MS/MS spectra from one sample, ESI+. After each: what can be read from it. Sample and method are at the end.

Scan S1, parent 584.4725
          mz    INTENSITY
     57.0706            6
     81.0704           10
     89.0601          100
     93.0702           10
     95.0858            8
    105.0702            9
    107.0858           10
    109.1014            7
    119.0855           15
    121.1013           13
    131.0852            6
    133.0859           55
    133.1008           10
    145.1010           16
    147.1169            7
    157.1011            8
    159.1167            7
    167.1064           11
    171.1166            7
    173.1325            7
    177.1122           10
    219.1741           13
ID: Likely formula C30H62O9 ([M+NH4]+, ion C30H66NO9+). A better scan would help confirm this. Confidence 0.70. Observed at 3333 s.
Peak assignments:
  m/z 219.1741 C15H23O+
  m/z 177.1122 C8H17O4+
  m/z 173.1325 C13H17+
  m/z 171.1166 C13H15+
  m/z 167.1064 C10H15O2+
  m/z 159.1167 C12H15+
  m/z 157.1011 C12H13+
  m/z 147.1169 C11H15+
  m/z 145.1010 C11H13+
  m/z 133.1008 C10H13+
  m/z 133.0859 C6H13O3+
  m/z 131.0852 C10H11+
  m/z 121.1013 C9H13+
  m/z 119.0855 C9H11+
  m/z 109.1014 C8H13+
  m/z 107.0858 C8H11+
  m/z 105.0702 C8H9+
  m/z 95.0858 C7H11+
  m/z 93.0702 C7H9+
  m/z 89.0601 C4H9O2+
  m/z 81.0704 C6H9+
  m/z 57.0706 C4H9+
Chance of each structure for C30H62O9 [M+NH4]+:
  CCCCCCCCCCCCCCOCCOCCOCCOCCOCCOCCOCCOCCO 0.24
  other 0.76

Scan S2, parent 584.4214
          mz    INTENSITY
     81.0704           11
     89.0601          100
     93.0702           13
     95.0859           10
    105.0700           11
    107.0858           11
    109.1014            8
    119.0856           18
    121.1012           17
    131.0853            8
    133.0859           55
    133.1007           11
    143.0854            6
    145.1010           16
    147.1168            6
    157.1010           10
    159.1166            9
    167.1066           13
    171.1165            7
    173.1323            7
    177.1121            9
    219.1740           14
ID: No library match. No formula scored well. Low-mass fragments fit 173.1323 C13H17+, 171.1165 C13H15+, 159.1166 C12H15+, 157.1010 C12H13+, 147.1168 C11H15+, 145.1010 C11H13+, 143.0854 C11H11+, 133.0859 C6H13O3+, 131.0853 C10H11+, 121.1012 C9H13+, 119.0856 C9H11+, 109.1014 C8H13+, 107.0858 C8H11+, 105.0700 C8H9+, 95.0859 C7H11+, 93.0702 C7H9+, 89.0601 C4H9O2+, 81.0704 C6H9+. Often a marker: 133.0859 (polyethylene glycol unit), 89.0601 (polyethylene glycol unit); isomers are possible. Observed at 3334 s.

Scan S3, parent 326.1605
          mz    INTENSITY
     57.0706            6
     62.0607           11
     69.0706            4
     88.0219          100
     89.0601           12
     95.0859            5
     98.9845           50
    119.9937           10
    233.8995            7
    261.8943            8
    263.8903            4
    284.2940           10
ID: Tentatively CN(C)C(=S)Sc1cc(C(C)(C)C)c(O)c(C(C)(C)C)c1 or a related isomer (C17H27NOS2, [M+H]+). Confidence 0.51. Observed at 3334 s.
Peak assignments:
  m/z 119.9937 C3H6NS2+
  m/z 95.0859 C7H11+
  m/z 88.0219 C3H6NS+
  m/z 69.0706 C5H9+
  m/z 62.0607 C2H8NO+
  m/z 57.0706 C4H9+
Chance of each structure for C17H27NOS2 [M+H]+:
  CN(C)C(=S)Sc1cc(C(C)(C)C)c(O)c(C(C)(C)C)c1 0.29
  other 0.71

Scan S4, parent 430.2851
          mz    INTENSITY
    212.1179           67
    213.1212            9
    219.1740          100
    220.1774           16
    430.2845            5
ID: Tentative composition C28H36N3O+. Confidence 0.63. Observed at 3335 s.
Peak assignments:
  m/z 430.2845 C28H36N3O+ precursor
  m/z 219.1740 C15H23O+
  m/z 212.1179 C13H14N3+
Chance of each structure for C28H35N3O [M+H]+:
  CC(C)(C)c1cc(CNC(=Nc2ccccc2)Nc2ccccc2)cc(C(C)(C)C)c1O (in silico) 0.13
  other 0.87

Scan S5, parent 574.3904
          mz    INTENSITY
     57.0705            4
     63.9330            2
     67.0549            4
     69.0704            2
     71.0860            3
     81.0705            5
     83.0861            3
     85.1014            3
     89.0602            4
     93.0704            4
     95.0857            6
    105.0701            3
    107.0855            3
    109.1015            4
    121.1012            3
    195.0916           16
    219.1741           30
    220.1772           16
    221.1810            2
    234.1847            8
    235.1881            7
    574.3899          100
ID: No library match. No formula scored well. Low-mass fragments fit 121.1012 C9H13+, 109.1015 C8H13+, 107.0855 C8H11+, 105.0701 C8H9+, 95.0857 C7H11+, 93.0704 C7H9+, 89.0602 C4H9O2+, 85.1014 C6H13+, 83.0861 C6H11+, 71.0860 C5H11+, 69.0704 C5H9+. Observed at 3336 s.

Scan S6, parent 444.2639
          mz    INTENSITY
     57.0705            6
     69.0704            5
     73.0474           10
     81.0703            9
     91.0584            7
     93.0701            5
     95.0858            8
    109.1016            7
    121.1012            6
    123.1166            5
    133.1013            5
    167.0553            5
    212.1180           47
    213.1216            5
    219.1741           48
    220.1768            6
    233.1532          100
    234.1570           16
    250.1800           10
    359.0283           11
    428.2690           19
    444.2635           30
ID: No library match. Tentative formulas, best first: C28H34N3O2+ 0.35. Low-mass fragments fit 133.1013 C10H13+, 123.1166 C9H15+, 121.1012 C9H13+, 109.1016 C8H13+, 95.0858 C7H11+, 81.0703 C6H9+. Observed at 3336 s.

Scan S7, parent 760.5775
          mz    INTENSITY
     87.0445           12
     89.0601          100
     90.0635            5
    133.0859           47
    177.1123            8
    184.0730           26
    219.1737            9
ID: Tentatively CCCCCCCCCCCCCCOCCOCCOCCOCCOCCOCCOCCOCCOCCOCCOCCOCCO or a related isomer (C38H78O13, [M+NH4]+). Likely class: Organooxygen compounds. Confidence 0.62. Observed at 3336 s.
Peak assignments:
  m/z 219.1737 C15H23O+
  m/z 184.0730 C9H12O4+•
  m/z 177.1123 C8H17O4+
  m/z 133.0859 C6H13O3+
  m/z 89.0601 C4H9O2+
  m/z 87.0445 C4H7O2+
Chance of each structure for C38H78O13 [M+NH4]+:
  CCCCCCCCCCCCCCOCCOCCOCCOCCOCCOCCOCCOCCOCCOCCOCCOCCO 0.62
  other 0.38

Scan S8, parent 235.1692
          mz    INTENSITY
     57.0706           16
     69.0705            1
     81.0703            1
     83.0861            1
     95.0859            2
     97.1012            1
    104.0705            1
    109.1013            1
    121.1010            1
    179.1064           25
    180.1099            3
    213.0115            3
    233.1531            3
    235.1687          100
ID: Tentatively 3,5-Ditert-butyl-4-hydroxybenzaldehyde, CC(C)(C)c1cc(C=O)cc(C(C)(C)C)c1O or a related isomer (C15H22O2, [M+H]+). Confidence 0.54. Observed at 3337 s.
Peak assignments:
  m/z 235.1687 C15H23O2+ precursor
  m/z 179.1064 C11H15O2+
  m/z 121.1010 C9H13+
  m/z 109.1013 C8H13+
  m/z 97.1012 C7H13+
  m/z 95.0859 C7H11+
  m/z 83.0861 C6H11+
  m/z 81.0703 C6H9+
  m/z 69.0705 C5H9+
  m/z 57.0706 C4H9+
Chance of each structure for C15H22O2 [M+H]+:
  3,5-Ditert-butyl-4-hydroxybenzaldehyde, CC(C)(C)c1cc(C=O)cc(C(C)(C)C)c1O 0.41
  3,5-Di-tert-butylsalicylaldehyde, CC(C)(C)c1cc(C=O)c(O)c(C(C)(C)C)c1 0.06
  other 0.53

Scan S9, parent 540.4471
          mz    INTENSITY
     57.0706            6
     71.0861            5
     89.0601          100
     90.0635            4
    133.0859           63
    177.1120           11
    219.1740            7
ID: Likely formula C28H58O8 ([M+NH4]+, ion C28H62NO8+). Confidence 0.90. Observed at 3338 s.
Peak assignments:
  m/z 219.1740 C15H23O+
  m/z 71.0861 C5H11+
  m/z 57.0706 C4H9+
Chance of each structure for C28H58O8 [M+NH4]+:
  CCCCCCCCCCCCCCOCCOCCOCCOCCOCCOCCOCCO 0.21
  CCCCCCCCCCCCC(C)OCCOCCOCCOCCOCCOCCOCCO (in silico) 0.08
  other 0.71

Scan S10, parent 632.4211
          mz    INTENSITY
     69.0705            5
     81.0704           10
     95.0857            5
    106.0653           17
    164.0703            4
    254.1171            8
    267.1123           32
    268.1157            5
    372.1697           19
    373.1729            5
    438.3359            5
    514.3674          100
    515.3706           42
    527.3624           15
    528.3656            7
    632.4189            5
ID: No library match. No formula scored well. Low-mass fragments fit 106.0653 C7H8N+, 81.0704 C6H9+. Observed at 3338 s.

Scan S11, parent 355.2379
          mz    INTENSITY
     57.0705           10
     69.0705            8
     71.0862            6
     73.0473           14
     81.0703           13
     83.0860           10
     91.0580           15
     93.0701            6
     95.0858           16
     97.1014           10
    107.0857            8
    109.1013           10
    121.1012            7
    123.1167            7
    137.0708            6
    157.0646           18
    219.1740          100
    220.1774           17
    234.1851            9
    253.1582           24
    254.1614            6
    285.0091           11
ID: Likely formula C22H30N2O2 ([M+H]+, ion C22H31N2O2+). A better scan would help confirm this. Confidence 0.87. Observed at 3339 s.
Peak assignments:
  m/z 253.1582 C18H21O+
  m/z 234.1851 C15H24NO+
  m/z 219.1740 C15H23O+
  m/z 157.0646 C11H9O+
  m/z 137.0708 C7H9N2O+
  m/z 123.1167 C9H15+
  m/z 121.1012 C9H13+
  m/z 109.1013 C8H13+
  m/z 107.0857 C8H11+
  m/z 97.1014 C7H13+
  m/z 95.0858 C7H11+
  m/z 93.0701 C7H9+
  m/z 83.0860 C6H11+
  m/z 81.0703 C6H9+
  m/z 71.0862 C5H11+
  m/z 69.0705 C5H9+
  m/z 57.0705 C4H9+
Chance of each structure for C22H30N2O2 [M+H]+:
  1-[(3,5-ditert-butyl-4-hydroxyphenyl)methyl]-3-phenylurea, CC(C)(C)c1cc(CNC(=O)Nc2ccccc2)cc(C(C)(C)C)c1O 0.26
  other 0.74

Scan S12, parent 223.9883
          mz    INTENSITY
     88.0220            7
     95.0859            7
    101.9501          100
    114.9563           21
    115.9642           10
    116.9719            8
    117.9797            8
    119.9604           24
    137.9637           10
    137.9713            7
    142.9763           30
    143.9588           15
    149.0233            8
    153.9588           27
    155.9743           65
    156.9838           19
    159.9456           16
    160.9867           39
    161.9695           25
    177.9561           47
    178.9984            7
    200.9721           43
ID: Likely inorganic or metal-containing ion. Confidence 0.80. Observed at 3339 s.

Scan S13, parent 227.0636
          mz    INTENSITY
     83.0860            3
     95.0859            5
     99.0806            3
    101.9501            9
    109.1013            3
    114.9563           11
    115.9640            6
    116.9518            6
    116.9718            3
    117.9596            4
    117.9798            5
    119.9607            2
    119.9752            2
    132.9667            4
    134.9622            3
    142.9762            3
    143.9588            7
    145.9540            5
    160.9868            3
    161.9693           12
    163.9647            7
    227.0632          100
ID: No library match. No formula scored well. Observed at 3339 s.

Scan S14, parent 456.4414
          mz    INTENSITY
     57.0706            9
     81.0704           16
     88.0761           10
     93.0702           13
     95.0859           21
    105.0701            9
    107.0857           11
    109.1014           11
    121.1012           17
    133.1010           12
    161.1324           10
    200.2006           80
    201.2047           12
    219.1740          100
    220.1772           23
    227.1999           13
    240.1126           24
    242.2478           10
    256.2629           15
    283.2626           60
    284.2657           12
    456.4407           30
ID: Tentative composition C28H58NO3+. Confidence 0.58. Observed at 3339 s.
Peak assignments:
  m/z 456.4407 C28H58NO3+ precursor
  m/z 283.2626 C18H35O2+
  m/z 256.2629 C16H34NO+
  m/z 242.2478 C15H32NO+
  m/z 227.1999 C14H27O2+
  m/z 219.1740 C15H23O+
  m/z 200.2006 C12H26NO+
  m/z 161.1324 C12H17+
  m/z 133.1010 C10H13+
  m/z 121.1012 C9H13+
  m/z 109.1014 C8H13+
  m/z 107.0857 C8H11+
  m/z 105.0701 C8H9+
  m/z 95.0859 C7H11+
  m/z 93.0702 C7H9+
  m/z 88.0761 C4H10NO+
  m/z 81.0704 C6H9+
  m/z 57.0706 C4H9+

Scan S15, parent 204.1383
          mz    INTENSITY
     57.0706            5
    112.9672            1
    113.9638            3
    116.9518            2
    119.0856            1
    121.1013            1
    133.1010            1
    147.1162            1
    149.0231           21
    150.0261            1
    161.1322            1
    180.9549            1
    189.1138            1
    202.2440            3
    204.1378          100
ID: Tentative composition C13H18NO+. Observed at 3340 s.

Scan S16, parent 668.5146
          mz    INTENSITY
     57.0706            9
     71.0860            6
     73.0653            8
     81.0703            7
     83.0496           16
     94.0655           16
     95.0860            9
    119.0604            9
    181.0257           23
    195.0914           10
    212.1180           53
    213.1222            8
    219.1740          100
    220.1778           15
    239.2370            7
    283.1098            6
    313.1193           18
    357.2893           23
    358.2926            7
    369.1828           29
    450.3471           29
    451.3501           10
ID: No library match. No formula scored well. Low-mass fragments fit 119.0604 C7H7N2+, 95.0860 C7H11+, 94.0655 C6H8N+, 83.0496 C5H7O+, 81.0703 C6H9+, 73.0653 C4H9O+, 71.0860 C5H11+. Observed at 3340 s.

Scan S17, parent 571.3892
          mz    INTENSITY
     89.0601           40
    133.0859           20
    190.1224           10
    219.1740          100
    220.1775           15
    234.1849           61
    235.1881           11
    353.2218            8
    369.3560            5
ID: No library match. No formula scored well. Low-mass fragments fit 133.0859 C6H13O3+, 89.0601 C4H9O2+. Often a marker: 133.0859 (polyethylene glycol unit), 89.0601 (polyethylene glycol unit); isomers are possible. Observed at 3341 s.

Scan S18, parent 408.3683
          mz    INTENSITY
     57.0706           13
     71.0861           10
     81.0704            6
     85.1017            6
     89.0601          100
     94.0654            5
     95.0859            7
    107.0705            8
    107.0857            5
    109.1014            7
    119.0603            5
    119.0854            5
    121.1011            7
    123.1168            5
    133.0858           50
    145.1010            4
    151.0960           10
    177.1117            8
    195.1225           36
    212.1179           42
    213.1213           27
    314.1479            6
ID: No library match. No formula scored well. Low-mass fragments fit 133.0858 C6H13O3+, 121.1011 C9H13+, 109.1014 C8H13+, 107.0857 C8H11+, 107.0705 C4H11O3+, 95.0859 C7H11+, 89.0601 C4H9O2+, 85.1017 C6H13+, 81.0704 C6H9+. Often a marker: 133.0858 (polyethylene glycol unit), 89.0601 (polyethylene glycol unit); isomers are possible. Observed at 3341 s.

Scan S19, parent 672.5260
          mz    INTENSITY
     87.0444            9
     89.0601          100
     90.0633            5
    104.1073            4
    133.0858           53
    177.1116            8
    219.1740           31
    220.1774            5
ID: Tentative composition C34H74NO11+. This spectrum alone may not be enough to confirm it. Confidence 0.72. Observed at 3341 s.
Peak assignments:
  m/z 219.1740 C15H23O+
  m/z 177.1116 C8H17O4+
  m/z 133.0858 C6H13O3+
  m/z 89.0601 C4H9O2+
  m/z 87.0444 C4H7O2+
Chance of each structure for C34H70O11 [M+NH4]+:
  CCCCCCCCCCCCCCOCCOCCOCCOCCOCCOCCOCCOCCOCCOCCO 0.24
  other 0.76

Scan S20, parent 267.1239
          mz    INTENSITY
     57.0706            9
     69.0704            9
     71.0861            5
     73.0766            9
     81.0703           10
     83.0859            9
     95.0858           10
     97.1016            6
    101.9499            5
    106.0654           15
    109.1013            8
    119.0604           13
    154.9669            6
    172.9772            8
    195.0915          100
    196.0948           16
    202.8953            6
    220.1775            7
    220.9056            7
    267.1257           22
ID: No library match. Tentative formulas, best first: C15H15N4O+ 0.77. The first would be C15H14N4O as [M+H]+. If C15H15N4O+: peaks explained: 195.0915 C13H11N2+, 119.0604 C7H7N2+, 106.0654 C7H8N+, 95.0858 C7H11+, 81.0703 C6H9+, 73.0766 C3H9N2+, 69.0704 C5H9+, 57.0706 C4H9+. Observed at 3342 s.

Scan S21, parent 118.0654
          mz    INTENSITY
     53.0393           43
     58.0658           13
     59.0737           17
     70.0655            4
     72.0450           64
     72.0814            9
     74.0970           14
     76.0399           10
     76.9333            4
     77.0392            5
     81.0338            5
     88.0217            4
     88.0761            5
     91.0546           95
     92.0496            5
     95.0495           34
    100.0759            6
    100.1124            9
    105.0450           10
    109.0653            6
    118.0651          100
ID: The ion is C8H8N+. Observed at 3343 s.

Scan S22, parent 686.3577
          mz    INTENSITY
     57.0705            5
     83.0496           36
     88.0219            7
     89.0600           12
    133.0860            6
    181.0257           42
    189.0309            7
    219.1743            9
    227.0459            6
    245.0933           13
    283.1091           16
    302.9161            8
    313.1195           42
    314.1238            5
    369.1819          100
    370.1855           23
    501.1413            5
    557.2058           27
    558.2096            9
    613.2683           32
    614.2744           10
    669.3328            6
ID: Likely formula C34H54O9P2 ([M+NH4]+, ion C34H58NO9P2+). Confidence 0.75. Observed at 3343 s.
Peak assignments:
  m/z 669.3328 C34H55O9P2+
  m/z 613.2683 C30H47O9P2+
  m/z 557.2058 C26H39O9P2+
  m/z 369.1819 C19H30O5P+
  m/z 313.1195 C15H22O5P+
  m/z 283.1091 C14H20O4P+
  m/z 245.0933 C11H18O4P+
  m/z 219.1743 C15H23O+
  m/z 189.0309 C7H10O4P+
  m/z 181.0257 C5H10O5P+
  m/z 83.0496 C5H7O+
  m/z 57.0705 C4H9+

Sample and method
Sample origin: Nelumbo nucifera
Instrument: Q Exactive
Study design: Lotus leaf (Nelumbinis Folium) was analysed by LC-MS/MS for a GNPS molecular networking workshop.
Method: Q Exactive
Material: leaf
Data set: Workshop molecular network
